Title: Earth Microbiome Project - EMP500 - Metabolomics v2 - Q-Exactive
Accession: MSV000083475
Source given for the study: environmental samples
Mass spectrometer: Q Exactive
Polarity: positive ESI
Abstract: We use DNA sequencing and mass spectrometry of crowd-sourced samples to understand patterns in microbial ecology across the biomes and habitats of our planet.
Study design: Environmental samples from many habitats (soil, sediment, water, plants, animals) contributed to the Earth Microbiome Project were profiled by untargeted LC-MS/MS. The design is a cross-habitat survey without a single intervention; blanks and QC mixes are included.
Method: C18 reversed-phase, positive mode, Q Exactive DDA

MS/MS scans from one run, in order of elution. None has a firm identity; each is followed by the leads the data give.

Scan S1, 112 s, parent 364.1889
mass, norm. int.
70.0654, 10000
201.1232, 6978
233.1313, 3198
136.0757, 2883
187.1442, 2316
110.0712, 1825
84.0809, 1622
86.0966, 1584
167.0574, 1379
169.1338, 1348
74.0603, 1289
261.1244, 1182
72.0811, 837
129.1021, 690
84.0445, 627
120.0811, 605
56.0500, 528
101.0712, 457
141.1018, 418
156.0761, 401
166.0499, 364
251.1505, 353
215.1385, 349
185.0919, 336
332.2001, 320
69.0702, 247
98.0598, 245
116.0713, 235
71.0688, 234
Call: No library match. Formula: undetermined. Low-mass fragments fit 169.1338 C9H17N2O+, 136.0757 C8H10NO+, 129.1021 C6H13N2O+, 120.0811 C8H10N+, 110.0712 C5H8N3+, 86.0966 C5H12N+, 84.0809 C5H10N+, 84.0445 C4H6NO+, 74.0603 C3H8NO+, 72.0811 C4H10N+, 70.0654 C4H8N+, 56.0500 C3H6N+. Commonly read as 136.0757 (tyrosine immonium), 110.0712 (histidine immonium), 86.0966 (leucine or isoleucine immonium), though other structures fit.

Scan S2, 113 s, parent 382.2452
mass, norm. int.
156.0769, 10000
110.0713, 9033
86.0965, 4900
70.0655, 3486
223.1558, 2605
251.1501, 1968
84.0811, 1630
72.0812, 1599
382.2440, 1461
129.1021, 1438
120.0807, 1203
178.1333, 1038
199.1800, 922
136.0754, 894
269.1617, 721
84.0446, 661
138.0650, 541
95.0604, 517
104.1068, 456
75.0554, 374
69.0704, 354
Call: [M+H]+ of C18H31N5O4; a weak lead is CCC(C)C(NC(=O)C(N)Cc1cnc[nH]1)C(=O)NC(CC(C)C)C(=O)O or something close to it.
Peak formulas, by exact mass: 382.2440 = C18H32N5O4+ precursor; 269.1617 = C12H21N4O3+ (loss of C6H11NO); 251.1501 = C12H19N4O2+ (loss of C6H13NO2); 223.1558 = C11H19N4O+ (loss of C7H13NO3); 199.1800 = C11H23N2O+ (loss of C7H9N3O3); 178.1333 = C10H16N3+; 156.0769 = C6H10N3O2+; 136.0754 = C8H10NO+; 129.1021 = C6H13N2O+; 120.0807 = C8H10N+; 110.0713 = C5H8N3+; 104.1068 = C5H14NO+; 95.0604 = C5H7N2+; 86.0965 = C5H12N+; 84.0811 = C5H10N+; 84.0446 = C4H6NO+; 72.0812 = C4H10N+; 70.0655 = C4H8N+

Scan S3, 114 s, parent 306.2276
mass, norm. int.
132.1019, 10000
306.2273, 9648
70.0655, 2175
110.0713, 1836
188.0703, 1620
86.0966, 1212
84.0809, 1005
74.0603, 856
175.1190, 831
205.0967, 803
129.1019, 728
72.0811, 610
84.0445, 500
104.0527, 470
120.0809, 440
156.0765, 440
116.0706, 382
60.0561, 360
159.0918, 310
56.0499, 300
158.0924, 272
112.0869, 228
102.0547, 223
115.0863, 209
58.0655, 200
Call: Tentative composition C15H32NO5+.
Chance of each structure for C15H31NO5 [M+H]+: 16-propan-2-yl-1,4,7,10,13-pentaoxa-16-azacyclooctadecane, CC(C)N1CCOCCOCCOCCOCCOCC1, p=39%; 16-propyl-1,4,7,10,13-pentaoxa-16-azacyclooctadecane, CCCN1CCOCCOCCOCCOCCOCC1, p=9%; other, p=52%
Peak formulas, by exact mass: 306.2273 = C15H32NO5+ precursor; 132.1019 = C6H14NO2+ (loss of C9H18O3); 120.0809 = C8H10N+ (loss of C7H22O5); 86.0966 = C5H12N+; 84.0809 = C5H10N+; 84.0445 = C4H6NO+; 74.0603 = C3H8NO+; 72.0811 = C4H10N+; 70.0655 = C4H8N+

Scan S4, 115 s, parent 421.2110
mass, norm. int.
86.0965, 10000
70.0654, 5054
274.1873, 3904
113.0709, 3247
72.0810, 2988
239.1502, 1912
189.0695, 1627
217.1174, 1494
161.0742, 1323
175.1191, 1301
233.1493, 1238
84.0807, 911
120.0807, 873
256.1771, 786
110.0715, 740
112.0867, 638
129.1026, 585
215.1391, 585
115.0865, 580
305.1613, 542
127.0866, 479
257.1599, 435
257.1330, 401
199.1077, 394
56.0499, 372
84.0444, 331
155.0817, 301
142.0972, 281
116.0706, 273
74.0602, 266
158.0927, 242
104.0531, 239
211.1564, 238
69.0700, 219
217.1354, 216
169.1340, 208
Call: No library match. Formula: undetermined. Low-mass fragments fit 129.1026 C6H13N2O+, 120.0807 C8H10N+, 115.0865 C5H11N2O+, 113.0709 C5H9N2O+, 112.0867 C5H10N3+, 110.0715 C5H8N3+, 86.0965 C5H12N+, 84.0807 C5H10N+, 72.0810 C4H10N+, 70.0654 C4H8N+. Commonly read as 86.0965 (leucine or isoleucine immonium), 70.0654 (proline immonium), though other structures fit.

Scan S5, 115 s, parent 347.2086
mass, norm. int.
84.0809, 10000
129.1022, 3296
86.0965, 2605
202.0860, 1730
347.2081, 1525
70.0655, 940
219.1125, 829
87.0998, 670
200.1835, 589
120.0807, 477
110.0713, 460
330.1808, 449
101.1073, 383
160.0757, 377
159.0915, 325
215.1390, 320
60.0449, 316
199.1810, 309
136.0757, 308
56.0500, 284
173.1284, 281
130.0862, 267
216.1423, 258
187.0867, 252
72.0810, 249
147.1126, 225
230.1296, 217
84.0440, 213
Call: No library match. Tentative formulas, best first: C18H27N4O3+, score 0.60. Top candidate: [M+H]+ of C18H26N4O3. If C18H27N4O3+: assigned ions: 330.1808 C18H24N3O3+, 219.1125 C12H15N2O2+, 202.0860 C12H12NO2+, 129.1022 C6H13N2O+, 120.0807 C8H10N+, 110.0713 C5H8N3+, 86.0965 C5H12N+, 84.0809 C5H10N+, 70.0655 C4H8N+.

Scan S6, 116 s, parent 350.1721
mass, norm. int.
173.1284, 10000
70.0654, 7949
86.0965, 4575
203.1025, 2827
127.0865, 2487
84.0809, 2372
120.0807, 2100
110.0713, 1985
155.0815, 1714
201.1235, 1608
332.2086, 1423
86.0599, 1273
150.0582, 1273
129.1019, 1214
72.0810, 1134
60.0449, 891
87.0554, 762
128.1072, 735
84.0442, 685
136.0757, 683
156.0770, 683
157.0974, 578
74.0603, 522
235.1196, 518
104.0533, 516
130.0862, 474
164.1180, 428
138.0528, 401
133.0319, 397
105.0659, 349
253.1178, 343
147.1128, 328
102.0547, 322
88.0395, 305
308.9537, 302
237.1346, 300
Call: Ion C14H28N3O5S+, likely [M+H]+ of C14H27N3O5S; structure open.
Chance of each structure for C14H27N3O5S [M+H]+: Ser-Ile-Met, CCC(C)C(NC(=O)C(N)CO)C(=O)NC(CCSC)C(=O)O, p=30%; Ser-Leu-Met, CSCCC(NC(=O)C(CC(C)C)NC(=O)C(N)CO)C(=O)O, p=16%; other, p=54%
Peak formulas, by exact mass: 203.1025 = C8H15N2O4+ (loss of C6H13NOS); 201.1235 = C9H17N2O3+ (loss of C5H11NO2S); 173.1284 = C8H17N2O2+ (loss of C6H11NO3S); 164.1180 = C9H14N3+ (loss of C5H14O5S); 157.0974 = C7H13N2O2+ (loss of C7H15NO3S); 156.0770 = C6H10N3O2+ (loss of C8H18O3S); 155.0815 = C7H11N2O2+ (loss of C7H17NO3S); 150.0582 = C5H12NO2S+; 136.0757 = C8H10NO+; 130.0862 = C6H12NO2+; 129.1019 = C6H13N2O+; 128.1072 = C7H14NO+; 127.0865 = C6H11N2O+; 120.0807 = C8H10N+; 110.0713 = C5H8N3+; 104.0533 = C4H10NS+; 87.0554 = C3H7N2O+; 86.0965 = C5H12N+; 86.0599 = C4H8NO+; 84.0809 = C5H10N+; 84.0442 = C4H6NO+; 74.0603 = C3H8NO+; 72.0810 = C4H10N+; 70.0654 = C4H8N+; 60.0449 = C2H6NO+

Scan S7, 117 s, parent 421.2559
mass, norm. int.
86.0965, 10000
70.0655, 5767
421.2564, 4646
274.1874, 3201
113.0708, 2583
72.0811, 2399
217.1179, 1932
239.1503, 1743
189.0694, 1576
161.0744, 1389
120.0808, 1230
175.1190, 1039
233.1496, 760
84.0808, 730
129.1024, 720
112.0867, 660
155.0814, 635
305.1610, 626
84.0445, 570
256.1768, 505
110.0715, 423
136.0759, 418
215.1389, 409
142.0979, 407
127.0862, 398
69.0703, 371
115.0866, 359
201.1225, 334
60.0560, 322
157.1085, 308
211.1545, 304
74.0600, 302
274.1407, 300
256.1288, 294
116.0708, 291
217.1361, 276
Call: Ion C20H33N6O4+, likely [M+H]+ of C20H32N6O4; structure open.
Chance of each structure for C20H32N6O4 [M+H]+: Val-Arg-Phe, CC(C)C(N)C(=O)NC(CCCN=C(N)N)C(=O)NC(Cc1ccccc1)C(=O)O, p=48%; other, p=52%
Peak formulas, by exact mass: 421.2564 = C20H33N6O4+ precursor; 305.1610 = C15H21N4O3+ (loss of C5H12N2O); 274.1874 = C11H24N5O3+ (loss of C9H9NO); 256.1768 = C11H22N5O2+ (loss of C9H11NO2); 239.1503 = C11H19N4O2+ (loss of C9H14N2O2); 233.1496 = C10H21N2O4+ (loss of C10H12N4); 217.1179 = C9H17N2O4+; 215.1389 = C10H19N2O3+; 189.0694 = C15H9+; 175.1190 = C6H15N4O2+; 155.0814 = C7H11N2O2+; 142.0979 = C6H12N3O+; 136.0759 = C8H10NO+; 129.1024 = C6H13N2O+; 120.0808 = C8H10N+; 113.0708 = C5H9N2O+; 112.0867 = C5H10N3+; 110.0715 = C5H8N3+; 86.0965 = C5H12N+; 84.0808 = C5H10N+; 84.0445 = C4H6NO+; 72.0811 = C4H10N+; 70.0655 = C4H8N+

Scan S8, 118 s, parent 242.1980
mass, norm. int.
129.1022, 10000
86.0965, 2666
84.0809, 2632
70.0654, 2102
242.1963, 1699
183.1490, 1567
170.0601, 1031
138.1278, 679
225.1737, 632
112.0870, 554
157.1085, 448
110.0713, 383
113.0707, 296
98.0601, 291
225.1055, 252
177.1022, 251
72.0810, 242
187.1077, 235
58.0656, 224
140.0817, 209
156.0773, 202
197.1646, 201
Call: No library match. Tentative formulas, best first: C11H24N5O+, score 0.85. Top candidate: [M+H]+ of C11H23N5O. If C11H24N5O+: assigned ions: 183.1490 C10H19N2O+, 157.1085 C6H13N4O+, 138.1278 C9H16N+, 129.1022 C6H13N2O+, 112.0870 C5H10N3+, 86.0965 C5H12N+, 84.0809 C5H10N+, 70.0654 C4H8N+.

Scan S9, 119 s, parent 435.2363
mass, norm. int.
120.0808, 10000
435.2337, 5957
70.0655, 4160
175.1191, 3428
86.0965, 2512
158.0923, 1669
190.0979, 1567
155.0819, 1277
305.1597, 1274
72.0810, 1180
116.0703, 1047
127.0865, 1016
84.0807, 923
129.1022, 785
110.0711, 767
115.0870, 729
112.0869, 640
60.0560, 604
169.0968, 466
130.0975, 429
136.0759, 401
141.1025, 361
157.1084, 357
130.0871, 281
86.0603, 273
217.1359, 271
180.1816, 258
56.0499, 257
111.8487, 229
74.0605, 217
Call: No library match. Formula: undetermined. Low-mass fragments fit 158.0923 C6H12N3O2+, 155.0819 C7H11N2O2+, 129.1022 C6H13N2O+, 127.0865 C6H11N2O+, 120.0808 C8H10N+, 116.0703 C5H10NO2+, 115.0870 C5H11N2O+, 112.0869 C5H10N3+, 110.0711 C5H8N3+, 86.0965 C5H12N+, 84.0807 C5H10N+, 72.0810 C4H10N+, 70.0655 C4H8N+. Commonly read as 120.0808 (phenylalanine immonium), 86.0965 (leucine or isoleucine immonium), 70.0655 (proline immonium), though other structures fit.

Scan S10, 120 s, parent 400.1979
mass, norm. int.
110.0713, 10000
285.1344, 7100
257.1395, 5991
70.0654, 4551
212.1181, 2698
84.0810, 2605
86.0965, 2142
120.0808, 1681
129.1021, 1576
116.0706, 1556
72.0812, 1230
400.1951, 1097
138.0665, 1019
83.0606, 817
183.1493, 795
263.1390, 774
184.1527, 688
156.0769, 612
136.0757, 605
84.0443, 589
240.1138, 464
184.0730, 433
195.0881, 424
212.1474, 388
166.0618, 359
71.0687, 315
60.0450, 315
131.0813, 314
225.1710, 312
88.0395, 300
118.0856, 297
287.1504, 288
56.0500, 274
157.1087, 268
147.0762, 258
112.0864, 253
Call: [M+H]+ of C20H25N5O4; a weak lead is NC(Cc1cnc[nH]1)C(=O)NC(Cc1ccccc1)C(=O)N1CCCC1C(=O)O or something close to it.
Chance of each structure for C20H25N5O4 [M+H]+: NC(Cc1cnc[nH]1)C(=O)NC(Cc1ccccc1)C(=O)N1CCCC1C(=O)O, p=41%; other, p=59%
Peak formulas, by exact mass: 400.1951 = C20H26N5O4+ precursor; 285.1344 = C15H17N4O2+ (loss of C5H9NO2); 263.1390 = C14H19N2O3+ (loss of C6H7N3O); 257.1395 = C14H17N4O+ (loss of C6H9NO3); 240.1138 = C14H14N3O+ (loss of C6H12N2O3); 212.1181 = C13H14N3+ (loss of C7H12N2O4); 195.0881 = C8H11N4O2+; 183.1493 = C10H19N2O+; 156.0769 = C6H10N3O2+; 138.0665 = C6H8N3O+; 136.0757 = C8H10NO+; 129.1021 = C6H13N2O+; 120.0808 = C8H10N+; 116.0706 = C5H10NO2+; 110.0713 = C5H8N3+; 86.0965 = C5H12N+; 84.0810 = C5H10N+; 84.0443 = C4H6NO+; 83.0606 = C4H7N2+; 72.0812 = C4H10N+; 70.0654 = C4H8N+

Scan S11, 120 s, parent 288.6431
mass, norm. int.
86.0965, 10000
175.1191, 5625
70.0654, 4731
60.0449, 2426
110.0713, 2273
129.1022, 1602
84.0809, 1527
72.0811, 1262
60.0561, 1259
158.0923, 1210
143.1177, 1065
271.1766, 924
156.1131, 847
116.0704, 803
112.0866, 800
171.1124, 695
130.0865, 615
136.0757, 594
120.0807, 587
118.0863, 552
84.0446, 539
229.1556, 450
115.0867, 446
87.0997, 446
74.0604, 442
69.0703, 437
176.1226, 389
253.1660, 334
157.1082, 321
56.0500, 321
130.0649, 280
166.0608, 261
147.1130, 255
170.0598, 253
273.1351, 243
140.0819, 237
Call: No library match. Formula: undetermined. Low-mass fragments fit 86.0965 C5H12N+, 84.0809 C5H10N+, 84.0446 C4H6NO+, 72.0811 C4H10N+, 70.0654 C4H8N+, 60.0449 C2H6NO+. Commonly read as 86.0965 (leucine or isoleucine immonium), 84.0809 (lysine or pipecolate immonium), 70.0654 (proline immonium), though other structures fit.

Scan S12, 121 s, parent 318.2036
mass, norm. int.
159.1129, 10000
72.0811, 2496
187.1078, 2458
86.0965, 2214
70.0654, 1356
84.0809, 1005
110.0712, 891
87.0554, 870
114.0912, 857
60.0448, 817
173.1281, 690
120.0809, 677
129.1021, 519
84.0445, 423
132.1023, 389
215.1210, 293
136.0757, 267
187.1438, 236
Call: [M+H]+ of C14H27N3O5; a weak lead is Ser-Val-Leu, CC(C)CC(NC(=O)C(NC(=O)C(N)CO)C(C)C)C(=O)O or something close to it.
Chance of each structure for C14H27N3O5 [M+H]+: Ser-Val-Ile, CCC(C)C(NC(=O)C(NC(=O)C(N)CO)C(C)C)C(=O)O, p=20%; Ser-Val-Leu, CC(C)CC(NC(=O)C(NC(=O)C(N)CO)C(C)C)C(=O)O, p=15%; Ser-Leu-Val, CC(C)CC(NC(=O)C(N)CO)C(=O)NC(C(=O)O)C(C)C, p=7%; other, p=58%
Peak formulas, by exact mass: 187.1078 = C8H15N2O3+ (loss of C6H13NO2); 173.1281 = C8H17N2O2+ (loss of C6H11NO3); 159.1129 = C7H15N2O2+ (loss of C7H13NO3); 129.1021 = C6H13N2O+ (loss of C8H15NO4); 120.0809 = C8H10N+ (loss of C6H18N2O5); 114.0912 = C6H12NO+; 110.0712 = C5H8N3+; 87.0554 = C3H7N2O+; 86.0965 = C5H12N+; 84.0809 = C5H10N+; 84.0445 = C4H6NO+; 72.0811 = C4H10N+; 70.0654 = C4H8N+; 60.0448 = C2H6NO+

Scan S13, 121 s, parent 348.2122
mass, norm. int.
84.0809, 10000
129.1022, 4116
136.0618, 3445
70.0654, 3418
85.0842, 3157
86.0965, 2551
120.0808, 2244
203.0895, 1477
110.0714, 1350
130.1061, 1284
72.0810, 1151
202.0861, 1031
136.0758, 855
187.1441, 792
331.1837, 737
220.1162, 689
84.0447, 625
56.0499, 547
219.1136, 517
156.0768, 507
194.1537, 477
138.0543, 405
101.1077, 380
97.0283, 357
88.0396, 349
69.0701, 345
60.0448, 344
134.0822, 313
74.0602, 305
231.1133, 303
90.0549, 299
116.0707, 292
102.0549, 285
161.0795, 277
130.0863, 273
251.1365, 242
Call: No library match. Formula: undetermined. Low-mass fragments fit 156.0768 C6H10N3O2+, 136.0758 C8H10NO+, 136.0618 C5H6N5+, 129.1022 C6H13N2O+, 120.0808 C8H10N+, 110.0714 C5H8N3+, 86.0965 C5H12N+, 84.0809 C5H10N+, 84.0447 C4H6NO+, 72.0810 C4H10N+, 70.0654 C4H8N+, 56.0499 C3H6N+. Commonly read as 136.0618 (protonated adenine), 120.0808 (phenylalanine immonium), 86.0965 (leucine or isoleucine immonium), though other structures fit.

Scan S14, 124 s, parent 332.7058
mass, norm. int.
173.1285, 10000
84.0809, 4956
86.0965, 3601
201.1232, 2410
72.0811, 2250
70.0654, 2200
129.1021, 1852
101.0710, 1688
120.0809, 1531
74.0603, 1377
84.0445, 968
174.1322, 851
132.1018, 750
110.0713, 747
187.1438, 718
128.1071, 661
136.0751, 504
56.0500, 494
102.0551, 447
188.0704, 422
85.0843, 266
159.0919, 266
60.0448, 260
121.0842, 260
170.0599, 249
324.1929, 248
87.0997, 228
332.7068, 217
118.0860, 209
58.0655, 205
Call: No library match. Formula: undetermined. Low-mass fragments fit 132.1018 C6H14NO2+, 129.1021 C6H13N2O+, 128.1071 C7H14NO+, 120.0809 C8H10N+, 110.0713 C5H8N3+, 101.0710 C4H9N2O+, 86.0965 C5H12N+, 84.0809 C5H10N+, 84.0445 C4H6NO+, 74.0603 C3H8NO+, 72.0811 C4H10N+, 70.0654 C4H8N+. Commonly read as 120.0809 (phenylalanine immonium), 86.0965 (leucine or isoleucine immonium), 84.0809 (lysine or pipecolate immonium), though other structures fit.

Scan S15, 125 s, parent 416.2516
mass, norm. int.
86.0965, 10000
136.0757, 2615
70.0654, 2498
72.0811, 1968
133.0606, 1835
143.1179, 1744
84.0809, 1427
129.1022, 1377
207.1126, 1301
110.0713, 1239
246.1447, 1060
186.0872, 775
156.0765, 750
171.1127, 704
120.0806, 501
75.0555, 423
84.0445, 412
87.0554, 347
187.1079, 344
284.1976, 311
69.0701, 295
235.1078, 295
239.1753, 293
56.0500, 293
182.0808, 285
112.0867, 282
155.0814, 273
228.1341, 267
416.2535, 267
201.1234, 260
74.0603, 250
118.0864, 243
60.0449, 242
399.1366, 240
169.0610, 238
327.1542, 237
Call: Ion C18H34N5O6+, likely [M+H]+ of C18H33N5O6; structure open.
Peak formulas, by exact mass: 416.2535 = C18H34N5O6+ precursor; 246.1447 = C10H20N3O4+ (loss of C8H14N2O2); 207.1126 = C11H15N2O2+; 186.0872 = C7H12N3O3+; 171.1127 = C8H15N2O2+; 156.0765 = C6H10N3O2+; 143.1179 = C7H15N2O+; 136.0757 = C8H10NO+; 133.0606 = C4H9N2O3+; 129.1022 = C6H13N2O+; 120.0806 = C8H10N+; 110.0713 = C5H8N3+; 86.0965 = C5H12N+; 84.0809 = C5H10N+; 84.0445 = C4H6NO+; 75.0555 = C2H7N2O+; 72.0811 = C4H10N+; 70.0654 = C4H8N+

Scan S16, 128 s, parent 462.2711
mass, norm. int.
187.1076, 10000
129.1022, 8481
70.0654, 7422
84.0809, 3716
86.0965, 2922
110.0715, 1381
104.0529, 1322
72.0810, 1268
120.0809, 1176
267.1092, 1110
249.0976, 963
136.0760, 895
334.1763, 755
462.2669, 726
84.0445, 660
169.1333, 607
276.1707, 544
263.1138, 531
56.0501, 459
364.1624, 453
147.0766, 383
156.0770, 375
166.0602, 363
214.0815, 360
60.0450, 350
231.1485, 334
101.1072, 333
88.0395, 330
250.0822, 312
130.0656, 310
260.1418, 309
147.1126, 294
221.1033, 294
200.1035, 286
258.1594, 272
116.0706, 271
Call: Ion C23H36N5O5+, likely [M+H]+ of C23H35N5O5; structure open.
Peak formulas, by exact mass: 462.2669 = C23H36N5O5+ precursor; 364.1624 = C16H22N5O5+ (loss of C7H14); 334.1763 = C17H24N3O4+ (loss of C6H12N2O); 276.1707 = C15H22N3O2+ (loss of C8H14N2O3); 267.1092 = C11H15N4O4+ (loss of C12H21NO); 263.1138 = C12H15N4O3+ (loss of C11H21NO2); 249.0976 = C11H13N4O3+; 187.1076 = C8H15N2O3+; 169.1333 = C9H17N2O+; 136.0760 = C8H10NO+; 129.1022 = C6H13N2O+; 120.0809 = C8H10N+; 110.0715 = C5H8N3+; 86.0965 = C5H12N+; 84.0809 = C5H10N+; 84.0445 = C4H6NO+; 72.0810 = C4H10N+; 70.0654 = C4H8N+; 56.0501 = C3H6N+
